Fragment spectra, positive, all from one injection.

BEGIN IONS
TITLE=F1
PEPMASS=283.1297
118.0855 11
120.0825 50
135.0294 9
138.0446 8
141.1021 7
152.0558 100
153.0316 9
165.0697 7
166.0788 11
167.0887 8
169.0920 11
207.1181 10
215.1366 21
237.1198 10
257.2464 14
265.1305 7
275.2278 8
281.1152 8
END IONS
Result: Small ions: 118.0855 C5H12NO2+. No formula scored well. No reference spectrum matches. RT 59 s.

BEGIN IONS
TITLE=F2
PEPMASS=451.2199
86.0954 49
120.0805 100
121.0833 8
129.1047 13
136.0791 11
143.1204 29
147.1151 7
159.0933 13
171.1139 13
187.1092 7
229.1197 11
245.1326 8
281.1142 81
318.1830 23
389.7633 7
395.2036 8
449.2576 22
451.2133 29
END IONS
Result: Tentative composition C21H31N4O7+. A better scan would help confirm this. Confidence 0.66. RT 176 s.
Peak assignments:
- 86.0954 = C5H12N+
- 120.0805 = C8H10N+
- 171.1139 = C8H15N2O2+
- 187.1092 = C8H15N2O3+
- 229.1197 = C10H17N2O4+
- 245.1326 = C19H17+
- 281.1142 = C13H17N2O5+

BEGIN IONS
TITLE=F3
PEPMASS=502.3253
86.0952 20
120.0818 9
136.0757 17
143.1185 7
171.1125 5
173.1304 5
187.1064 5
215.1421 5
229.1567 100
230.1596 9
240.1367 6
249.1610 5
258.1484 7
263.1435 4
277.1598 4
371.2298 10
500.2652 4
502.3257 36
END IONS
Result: Small ions: 143.1185 C7H15N2O+, 120.0818 C8H10N+. No formula scored well. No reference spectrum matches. RT 188 s.

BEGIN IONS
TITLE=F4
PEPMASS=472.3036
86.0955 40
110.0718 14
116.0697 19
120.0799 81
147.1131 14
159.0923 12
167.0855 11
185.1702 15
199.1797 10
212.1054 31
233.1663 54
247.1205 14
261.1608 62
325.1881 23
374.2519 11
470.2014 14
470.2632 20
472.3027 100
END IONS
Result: Small ions: 116.0697 C5H10NO2+, 86.0955 C5H12N+. Commonly read as 86.0955 (leucine or isoleucine immonium), though other structures fit. No formula scored well. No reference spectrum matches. RT 223 s.

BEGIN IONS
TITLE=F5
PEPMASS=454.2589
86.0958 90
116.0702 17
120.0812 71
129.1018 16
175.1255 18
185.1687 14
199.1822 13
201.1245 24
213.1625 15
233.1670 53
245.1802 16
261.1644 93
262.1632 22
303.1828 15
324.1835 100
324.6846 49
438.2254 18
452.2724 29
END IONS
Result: Small ions: 120.0812 C8H10N+, 116.0702 C5H10NO2+, 86.0958 C5H12N+. Commonly read as 120.0812 (phenylalanine immonium), 86.0958 (leucine or isoleucine immonium), though other structures fit. No formula scored well. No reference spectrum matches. RT 226 s.

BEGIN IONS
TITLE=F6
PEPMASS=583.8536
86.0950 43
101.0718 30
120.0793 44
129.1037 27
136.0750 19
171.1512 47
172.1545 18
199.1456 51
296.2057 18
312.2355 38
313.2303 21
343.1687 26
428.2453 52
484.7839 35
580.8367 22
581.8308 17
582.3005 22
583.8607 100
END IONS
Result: Small ions: 101.0718 C4H9N2O+. No formula scored well. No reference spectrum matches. RT 241 s.

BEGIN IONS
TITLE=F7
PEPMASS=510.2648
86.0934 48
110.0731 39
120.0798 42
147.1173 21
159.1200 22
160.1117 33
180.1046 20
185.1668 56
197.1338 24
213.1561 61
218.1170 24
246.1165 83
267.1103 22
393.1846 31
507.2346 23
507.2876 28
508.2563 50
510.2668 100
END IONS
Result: Small ions: 160.1117 C11H14N+, 147.1173 C11H15+. No formula scored well. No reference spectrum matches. RT 255 s.

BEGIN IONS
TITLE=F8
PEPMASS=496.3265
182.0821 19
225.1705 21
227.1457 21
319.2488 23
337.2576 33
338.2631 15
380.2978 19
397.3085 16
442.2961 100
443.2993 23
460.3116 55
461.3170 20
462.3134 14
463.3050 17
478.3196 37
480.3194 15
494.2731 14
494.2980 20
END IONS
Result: Tentative composition C27H46NO7+. Confidence 0.77. RT 294 s.
Peak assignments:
- 182.0821 = C9H12NO3+
- 319.2488 = C17H35O5+
- 337.2576 = C17H37O6+
- 380.2978 = C26H38NO+
- 442.2961 = C27H40NO4+ (3 H2O lost)
- 478.3196 = C27H44NO6+ (H2O lost)

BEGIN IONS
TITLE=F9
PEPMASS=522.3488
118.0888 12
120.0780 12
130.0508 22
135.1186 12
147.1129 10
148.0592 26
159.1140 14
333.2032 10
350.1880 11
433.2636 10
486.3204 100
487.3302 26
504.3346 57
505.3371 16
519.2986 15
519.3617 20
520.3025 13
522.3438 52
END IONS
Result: Ion formula C29H48NO7+; adduct and structure open. A better scan would help confirm this. Confidence 0.93. RT 350 s.
Peak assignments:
- 130.0508 = C5H8NO3+
- 486.3204 = C29H44NO5+ (2 H2O lost)
- 487.3302 = C29H45NO5+•
- 504.3346 = C29H46NO6+ (H2O lost)
- 522.3438 = precursor

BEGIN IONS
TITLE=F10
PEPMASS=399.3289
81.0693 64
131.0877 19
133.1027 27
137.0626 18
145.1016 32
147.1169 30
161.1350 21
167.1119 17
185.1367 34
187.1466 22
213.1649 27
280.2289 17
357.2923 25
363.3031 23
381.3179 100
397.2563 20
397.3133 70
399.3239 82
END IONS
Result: Tentative composition C27H43O2+. RT 352 s.

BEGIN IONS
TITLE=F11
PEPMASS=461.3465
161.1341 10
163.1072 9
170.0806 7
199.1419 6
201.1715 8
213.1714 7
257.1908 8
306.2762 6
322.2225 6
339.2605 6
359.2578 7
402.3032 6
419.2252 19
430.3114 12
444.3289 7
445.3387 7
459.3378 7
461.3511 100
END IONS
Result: Small ions: 163.1072 C6H15N2O3+. No formula scored well. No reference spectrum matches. RT 425 s.

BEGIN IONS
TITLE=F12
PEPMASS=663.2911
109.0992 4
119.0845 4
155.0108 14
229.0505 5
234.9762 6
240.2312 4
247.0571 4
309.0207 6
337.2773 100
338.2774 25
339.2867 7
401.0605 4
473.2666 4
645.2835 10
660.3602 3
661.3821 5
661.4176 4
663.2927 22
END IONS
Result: Ranked ion formulas (unconfirmed): C34H44N2NaO10+ (score 0.75, explains 82%). Top candidate: [M+Na]+ of C34H44N2O10. If C34H44N2NaO10+: fragments: 645.2835 C34H42N2NaO9+, 240.2312 C15H30NO+, 229.0505 C13H9O4+. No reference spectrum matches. RT 435 s.

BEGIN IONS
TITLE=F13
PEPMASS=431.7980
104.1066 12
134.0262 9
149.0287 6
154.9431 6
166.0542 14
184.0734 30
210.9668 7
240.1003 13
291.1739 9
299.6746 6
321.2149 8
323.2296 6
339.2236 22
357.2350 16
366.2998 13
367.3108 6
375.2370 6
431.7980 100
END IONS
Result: Small ions: 104.1066 C5H14NO+. Commonly read as 104.1066 (choline), though other structures fit. No formula scored well. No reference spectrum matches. RT 513 s.

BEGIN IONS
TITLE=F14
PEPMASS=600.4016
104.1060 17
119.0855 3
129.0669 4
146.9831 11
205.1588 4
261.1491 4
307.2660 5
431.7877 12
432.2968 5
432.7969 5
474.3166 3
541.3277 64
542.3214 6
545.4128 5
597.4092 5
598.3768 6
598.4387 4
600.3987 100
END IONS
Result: Probably LPC 22:1, C30H60NO7P, as [M+Na]+. Confidence 0.74. RT 576 s.
Peak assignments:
- 104.1060 = C5H14NO+
- 119.0855 = C9H11+
- 146.9831 = C4H4O4P+
- 205.1588 = C14H21O+
- 261.1491 = C16H21O3+
- 541.3277 = C27H51NaO7P+ (C3H9N lost)
- 542.3214 = C26H50NNaO7P+ (C4H10 lost)
- 600.3987 = precursor

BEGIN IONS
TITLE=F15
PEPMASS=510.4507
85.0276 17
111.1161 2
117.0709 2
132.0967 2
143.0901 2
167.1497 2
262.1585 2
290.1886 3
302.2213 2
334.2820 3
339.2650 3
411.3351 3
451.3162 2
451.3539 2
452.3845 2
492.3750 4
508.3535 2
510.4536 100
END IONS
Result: Tentative composition C31H60NO4+. A better scan would help confirm this. RT 645 s.

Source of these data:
Organism: Mus musculus
Acquired on: maXis
Preparation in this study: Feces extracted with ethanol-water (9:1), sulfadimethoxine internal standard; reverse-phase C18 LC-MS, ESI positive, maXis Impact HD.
Sample metadata: health: obese no IgA; time: 11 months; strain: C57Bl/6; antibiotics: none; method: reverse phase C18, ESI positive, maXis Impact HD; material: feces; treatment: high-fat diet; genotype: Iga knockout; extract: ethanol-water (9:1)
Project: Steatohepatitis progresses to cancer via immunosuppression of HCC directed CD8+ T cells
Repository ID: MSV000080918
